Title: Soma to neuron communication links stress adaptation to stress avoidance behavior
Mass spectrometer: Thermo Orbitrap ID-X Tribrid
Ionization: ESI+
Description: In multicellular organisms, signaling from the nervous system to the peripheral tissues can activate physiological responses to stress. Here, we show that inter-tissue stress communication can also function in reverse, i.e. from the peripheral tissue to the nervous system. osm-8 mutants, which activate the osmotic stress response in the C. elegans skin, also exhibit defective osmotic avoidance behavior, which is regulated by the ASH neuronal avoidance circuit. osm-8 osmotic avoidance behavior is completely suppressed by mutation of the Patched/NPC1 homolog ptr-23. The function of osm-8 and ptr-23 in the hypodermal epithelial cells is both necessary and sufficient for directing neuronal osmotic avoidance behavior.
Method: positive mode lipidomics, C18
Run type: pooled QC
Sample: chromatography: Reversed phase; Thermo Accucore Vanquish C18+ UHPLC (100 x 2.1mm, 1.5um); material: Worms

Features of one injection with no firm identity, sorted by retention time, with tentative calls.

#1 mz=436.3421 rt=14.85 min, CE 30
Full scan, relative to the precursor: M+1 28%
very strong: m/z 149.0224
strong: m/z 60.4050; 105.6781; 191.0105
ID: The ion is C26H46NO4+. A better scan would help confirm this. Much of the strong signal is not assigned to this ion.

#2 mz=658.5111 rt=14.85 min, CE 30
very strong: m/z 97.1010 [C7H13+]; 111.1166 [C8H15+]
strong: m/z 71.0854 [C5H11+]; 83.0855 [C6H11+]; 85.1011 [C6H13+]; 125.1323 [C9H17+]
medium: m/z 89.0596 [C4H9O2+]; 95.0855 [C7H11+]; 99.1170 [C7H15+]; 113.0592 [C6H9O2+]; 130.0869; 131.0704 [C6H11O3+]; 133.0858 [C6H13O3+]; 133.9414; 139.1484 [C10H19+]; 181.1955 [C13H25+]; 313.1142; 339.2891 [C21H39O3+]; 437.0699; 549.0666
ID: Likely formula C33H68O11 ([M+NH4]+, ion C33H72NO11+). A better scan would help confirm this. (p = 0.76) The spectrum may be mixed.
Candidates for C33H68O11 [M+NH4]+, with the chance of each: C13-Alcohol-10-ethoxylate, CCCCCCCCCCCCCOCCOCCOCCOCCOCCOCCOCCOCCOCCOCCO: 0.28; other: 0.72

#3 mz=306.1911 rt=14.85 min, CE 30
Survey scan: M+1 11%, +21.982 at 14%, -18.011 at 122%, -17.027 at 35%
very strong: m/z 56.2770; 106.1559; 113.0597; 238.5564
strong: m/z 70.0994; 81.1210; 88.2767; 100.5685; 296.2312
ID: Tentative composition C14H28NO6+. Much of the strong signal is not assigned to this ion.
